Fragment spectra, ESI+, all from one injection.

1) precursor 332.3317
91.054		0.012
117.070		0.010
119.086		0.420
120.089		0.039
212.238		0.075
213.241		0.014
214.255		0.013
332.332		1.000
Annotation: Likely dodecyl-[(4-ethylphenyl)methyl]-dimethylazanium, CCCCCCCCCCCC[N+](C)(C)Cc1ccc(CC)cc1 or a close isomer (C23H42N, [M]+). Likely class: Benzene and substituted derivatives. Retention time: 8.1 min.
Candidates for C23H42N [M]+, with the chance of each: dodecyl-[(4-ethylphenyl)methyl]-dimethylazanium, CCCCCCCCCCCC[N+](C)(C)Cc1ccc(CC)cc1, p=0.72; not listed, p=0.28
Fragment ions: 332.332 = precursor; 212.238 = C14H30N+; 119.086 = C9H11+

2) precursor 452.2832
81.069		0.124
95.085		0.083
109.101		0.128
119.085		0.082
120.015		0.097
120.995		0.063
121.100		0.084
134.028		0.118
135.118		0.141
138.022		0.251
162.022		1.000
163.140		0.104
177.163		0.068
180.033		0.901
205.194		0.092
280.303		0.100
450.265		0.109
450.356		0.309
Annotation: [M+H]+ of C25H41NO4S; best candidate, uncertain: CC(=O)NC(CS(=O)CC=C(C)CCC=C(C)CCC=C(C)CCC=C(C)C)C(=O)O. Retention time: 8.1 min.
Candidates for C25H41NO4S [M+H]+, with the chance of each: CC(=O)NC(CS(=O)CC=C(C)CCC=C(C)CCC=C(C)CCC=C(C)C)C(=O)O, p=0.52; not listed, p=0.48
Fragment ions: 205.194 = C15H25+; 180.033 = C5H10NO4S+; 177.163 = C13H21+; 162.022 = C5H8NO3S+; 138.022 = C3H8NO3S+; 135.118 = C10H15+; 134.028 = C4H8NO2S+; 121.100 = C9H13+; 120.995 = C3H5O3S+; 119.085 = C9H11+; 109.101 = C8H13+; 95.085 = C7H11+; 81.069 = C6H9+

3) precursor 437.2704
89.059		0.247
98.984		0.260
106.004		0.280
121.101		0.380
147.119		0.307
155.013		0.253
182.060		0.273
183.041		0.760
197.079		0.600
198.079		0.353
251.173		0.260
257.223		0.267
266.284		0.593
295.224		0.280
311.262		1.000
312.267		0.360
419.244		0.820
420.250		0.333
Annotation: Best ion formula, uncertain: C24H38NO6+. The selected precursor is its M+1 isotope peak. Retention time: 8.0 min.

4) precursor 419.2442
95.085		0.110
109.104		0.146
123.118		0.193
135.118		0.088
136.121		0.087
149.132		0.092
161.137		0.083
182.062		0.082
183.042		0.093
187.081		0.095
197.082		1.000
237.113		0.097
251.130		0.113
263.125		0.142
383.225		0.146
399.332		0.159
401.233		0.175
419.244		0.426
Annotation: Best ion formula, uncertain: C24H35O6+. Retention time: 8.0 min.
Fragment ions: 419.244 = precursor; 401.233 = C24H33O5+ (loss of H2O); 383.225 = C24H31O4+ (loss of 2 H2O); 251.130 = C14H19O4+; 237.113 = C13H17O4+; 197.082 = C10H13O4+; 149.132 = C11H17+; 135.118 = C10H15+; 123.118 = C9H15+; 95.085 = C7H11+

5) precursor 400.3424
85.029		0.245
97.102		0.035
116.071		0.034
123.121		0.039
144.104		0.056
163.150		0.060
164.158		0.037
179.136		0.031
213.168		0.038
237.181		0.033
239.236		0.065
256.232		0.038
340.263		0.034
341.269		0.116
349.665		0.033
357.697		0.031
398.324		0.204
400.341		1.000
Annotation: Ion formula C23H46NO4+; adduct and structure open. Retention time: 7.9 min.

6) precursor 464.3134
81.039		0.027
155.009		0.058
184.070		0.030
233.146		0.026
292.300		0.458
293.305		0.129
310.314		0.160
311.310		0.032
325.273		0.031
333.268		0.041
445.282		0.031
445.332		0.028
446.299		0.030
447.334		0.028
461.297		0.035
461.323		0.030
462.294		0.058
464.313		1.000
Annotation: Ion formula C23H47NO6P+; adduct and structure open. This scan alone may not settle the call. Retention time: 8.1 min.
Fragment ions: 464.313 = precursor; 325.273 = C20H37O3+; 292.300 = C20H38N+

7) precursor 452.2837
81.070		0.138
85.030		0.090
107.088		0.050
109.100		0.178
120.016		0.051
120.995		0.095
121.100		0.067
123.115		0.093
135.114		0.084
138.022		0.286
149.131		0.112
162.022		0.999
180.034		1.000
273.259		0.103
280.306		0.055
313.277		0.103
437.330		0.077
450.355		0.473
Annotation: [M+H]+ of C25H41NO4S; best candidate, uncertain: CC(=O)NC(CS(=O)CC=C(C)CCC=C(C)CCC=C(C)CCC=C(C)C)C(=O)O. Retention time: 8.1 min.
Candidates for C25H41NO4S [M+H]+, with the chance of each: CC(=O)NC(CS(=O)CC=C(C)CCC=C(C)CCC=C(C)CCC=C(C)C)C(=O)O, p=0.53; not listed, p=0.47
Fragment ions: 180.034 = C5H10NO4S+; 162.022 = C5H8NO3S+; 138.022 = C3H8NO3S+; 120.995 = C3H5O3S+; 85.030 = C4H5O2+; 81.070 = C6H9+

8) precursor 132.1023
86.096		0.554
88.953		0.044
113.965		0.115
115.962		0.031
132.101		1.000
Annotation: Tentatively Leucine, CC(C)CC(N)C(=O)O or a related isomer (C6H13NO2, [M+H]+). Retention time: 7.9 min.
Candidates for C6H13NO2 [M+H]+, with the chance of each: Leucine, CC(C)CC(N)C(=O)O, p=0.55; Isoleucine, CCC(C)C(N)C(=O)O, p=0.06; not listed, p=0.39
Fragment ions: 132.101 = precursor; 86.096 = C5H12N+ (loss of CH2O2)

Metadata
Species: Mus musculus
Mass spectrometer: maXis
Study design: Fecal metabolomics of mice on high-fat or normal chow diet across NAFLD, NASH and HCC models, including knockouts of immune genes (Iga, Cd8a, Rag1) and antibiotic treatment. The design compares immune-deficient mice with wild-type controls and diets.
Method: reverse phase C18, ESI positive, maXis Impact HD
Material: feces
Time: 11 months
Antibiotics: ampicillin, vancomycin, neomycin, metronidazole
Strain: C57Bl/6
Genotype: Iga knockout
Treatment: high-fat diet
Extract: ethanol-water (9:1)
Health: NASH, obesity, HCC, no IgA, ABX
Data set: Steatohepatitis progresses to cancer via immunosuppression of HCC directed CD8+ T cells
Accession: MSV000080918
